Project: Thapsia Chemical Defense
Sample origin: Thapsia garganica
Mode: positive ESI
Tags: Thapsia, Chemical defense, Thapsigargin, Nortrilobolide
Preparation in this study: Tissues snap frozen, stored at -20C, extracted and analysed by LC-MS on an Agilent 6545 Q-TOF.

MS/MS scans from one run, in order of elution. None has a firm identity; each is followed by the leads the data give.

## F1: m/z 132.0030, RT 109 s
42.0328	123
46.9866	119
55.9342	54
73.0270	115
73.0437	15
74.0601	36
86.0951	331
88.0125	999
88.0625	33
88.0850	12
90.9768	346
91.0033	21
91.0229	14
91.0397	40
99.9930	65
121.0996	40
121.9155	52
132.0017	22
Likely salt cluster ion: C3H4NO2Na2+. This scan alone may not settle the call. Estimated probability 0.95.

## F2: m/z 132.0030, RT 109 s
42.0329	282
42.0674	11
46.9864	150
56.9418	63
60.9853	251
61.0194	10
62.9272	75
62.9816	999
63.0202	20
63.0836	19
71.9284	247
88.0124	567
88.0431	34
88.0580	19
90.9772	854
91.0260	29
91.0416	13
Likely inorganic or metal-containing ion. Estimated probability 0.80.

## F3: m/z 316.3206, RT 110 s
44.0496	18	C2H6N+
57.0692	110	C4H9+
70.0645	26	C4H8N+
71.0847	46	C5H11+
84.9596	16
88.0743	28	C4H10NO+
102.0915	17	C5H12NO+
106.0537	13
106.0859	200	C4H12NO2+
106.1246	10
111.0429	10
192.9399	17
196.1180	18
207.1390	9
235.0638	11
253.1266	6
284.1338	5
298.3107	70	C19H40NO+
301.0909	7
316.3211	999	C19H42NO2+ (precursor)
[M+H]+ of C19H41NO2; a weak lead is 2-[2-hydroxyethyl(pentadecyl)amino]ethanol, CCCCCCCCCCCCCCCN(CCO)CCO or something close to it. Estimated probability 0.51.
Structure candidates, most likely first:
- 2-[2-hydroxyethyl(pentadecyl)amino]ethanol, CCCCCCCCCCCCCCCN(CCO)CCO as [M+H]+ 0.51
- FA 19:0, CCCCCCCCCCCCCCCCCCC(=O)O as [M+NH4]+ 0.04
- something else 0.45

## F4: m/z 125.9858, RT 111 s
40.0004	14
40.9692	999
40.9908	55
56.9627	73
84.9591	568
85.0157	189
Likely inorganic or metal-containing ion. Estimated probability 0.80.

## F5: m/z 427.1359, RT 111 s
121.0283	52	C7H5O2+
180.0318	56
204.0374	36
213.0516	47	C11H10NaO3+
213.0783	12
299.0921	59	C17H15O5+
309.1087	19
339.3943	13
340.1182	39
352.1225	36
355.1461	120
355.1832	17
383.1454	999	C20H24NaO6+
383.2186	31
383.2424	18
383.9294	48
383.9666	24
384.1520	63
385.3041	12
399.1359	49
427.1373	152	C21H24NaO8+ (precursor)
Best ion formula, uncertain: C21H24NaO8+. This scan alone may not settle the call. Estimated probability 0.71.

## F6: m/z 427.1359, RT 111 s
164.9791	999
165.0434	145
167.0367	869
167.1053	27
169.0998	710	C13H13+
169.1710	23
223.0538	762
223.0953	65	C12H15O4+
225.2787	120
265.0245	225
323.1230	531	C18H20NaO4+
323.1751	34
341.6747	84
Likely formula C21H24O8 ([M+Na]+, ion C21H24NaO8+). This scan alone may not settle the call. Estimated probability 0.72.

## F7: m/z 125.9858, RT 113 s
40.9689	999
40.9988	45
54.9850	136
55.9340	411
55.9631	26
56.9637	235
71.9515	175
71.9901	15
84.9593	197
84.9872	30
Likely inorganic or metal-containing ion. Estimated probability 0.80.

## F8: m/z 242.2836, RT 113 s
43.0538	999	C3H7+
57.0695	610	C4H9+
71.0849	978	C5H11+
72.0879	421
72.1045	89
84.9569	187
85.1024	708
88.9817	146
114.9162	97
116.9739	447
117.0316	19
131.9502	149
160.9852	136
231.8527	105
The ion is C16H36N+. Class: Organonitrogen compounds. This scan alone may not settle the call. Estimated probability 0.97.

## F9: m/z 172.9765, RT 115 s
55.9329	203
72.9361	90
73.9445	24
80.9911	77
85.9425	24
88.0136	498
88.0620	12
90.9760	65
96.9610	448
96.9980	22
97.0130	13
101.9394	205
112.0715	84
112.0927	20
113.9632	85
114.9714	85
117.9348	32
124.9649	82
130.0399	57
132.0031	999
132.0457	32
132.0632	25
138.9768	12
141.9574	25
Likely inorganic or metal-containing ion. Estimated probability 0.80.

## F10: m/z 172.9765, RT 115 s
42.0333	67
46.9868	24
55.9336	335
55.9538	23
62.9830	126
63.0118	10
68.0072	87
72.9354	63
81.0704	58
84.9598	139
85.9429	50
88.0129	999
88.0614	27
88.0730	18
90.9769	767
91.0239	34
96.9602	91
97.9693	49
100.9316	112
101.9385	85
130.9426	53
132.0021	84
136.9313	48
Likely inorganic or metal-containing ion. Estimated probability 0.80.

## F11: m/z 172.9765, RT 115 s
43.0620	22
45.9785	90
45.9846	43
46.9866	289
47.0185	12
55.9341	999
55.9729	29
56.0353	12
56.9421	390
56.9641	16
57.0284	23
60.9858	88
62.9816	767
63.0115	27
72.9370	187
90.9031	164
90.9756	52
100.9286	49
Likely inorganic or metal-containing ion. Estimated probability 0.80.

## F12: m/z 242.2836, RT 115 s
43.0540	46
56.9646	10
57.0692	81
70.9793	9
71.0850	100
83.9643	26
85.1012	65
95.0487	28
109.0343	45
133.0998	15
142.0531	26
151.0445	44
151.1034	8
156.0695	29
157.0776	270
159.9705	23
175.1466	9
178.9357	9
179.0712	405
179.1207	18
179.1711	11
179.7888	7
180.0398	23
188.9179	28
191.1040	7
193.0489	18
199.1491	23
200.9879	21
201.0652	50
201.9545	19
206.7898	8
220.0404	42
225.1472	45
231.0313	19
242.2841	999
Best ion formula, uncertain: C16H36N+.

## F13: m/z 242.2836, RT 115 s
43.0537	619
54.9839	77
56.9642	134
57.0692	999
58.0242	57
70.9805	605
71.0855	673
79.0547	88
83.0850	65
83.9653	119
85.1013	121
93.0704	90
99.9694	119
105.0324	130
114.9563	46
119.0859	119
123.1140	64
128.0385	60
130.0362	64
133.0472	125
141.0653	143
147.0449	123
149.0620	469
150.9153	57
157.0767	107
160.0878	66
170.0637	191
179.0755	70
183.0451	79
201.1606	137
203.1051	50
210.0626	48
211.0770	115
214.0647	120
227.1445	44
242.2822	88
The ion is C16H36N+. Much of the strong signal is not assigned to this ion.

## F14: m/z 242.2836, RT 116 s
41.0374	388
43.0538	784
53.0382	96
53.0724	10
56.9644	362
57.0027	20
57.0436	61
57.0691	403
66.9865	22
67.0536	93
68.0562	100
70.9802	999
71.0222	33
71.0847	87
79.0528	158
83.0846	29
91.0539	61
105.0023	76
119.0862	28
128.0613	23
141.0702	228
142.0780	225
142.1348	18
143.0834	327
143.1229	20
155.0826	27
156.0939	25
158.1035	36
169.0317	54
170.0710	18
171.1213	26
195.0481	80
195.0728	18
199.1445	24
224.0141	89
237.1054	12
The ion is C16H36N+. This scan alone may not settle the call. Much of the strong signal is not assigned to this ion.

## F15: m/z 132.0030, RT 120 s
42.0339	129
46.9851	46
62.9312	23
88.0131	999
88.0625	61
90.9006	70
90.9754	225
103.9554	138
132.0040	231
Likely salt cluster ion: C3H4NO2Na2+. This scan alone may not settle the call. Estimated probability 0.95.

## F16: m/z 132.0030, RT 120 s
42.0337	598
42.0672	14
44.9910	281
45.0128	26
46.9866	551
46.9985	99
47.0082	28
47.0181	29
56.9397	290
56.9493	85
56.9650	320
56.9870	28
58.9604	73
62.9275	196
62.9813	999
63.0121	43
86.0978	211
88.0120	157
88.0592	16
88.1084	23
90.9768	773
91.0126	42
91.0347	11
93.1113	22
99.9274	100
Likely inorganic or metal-containing ion. Estimated probability 0.80.
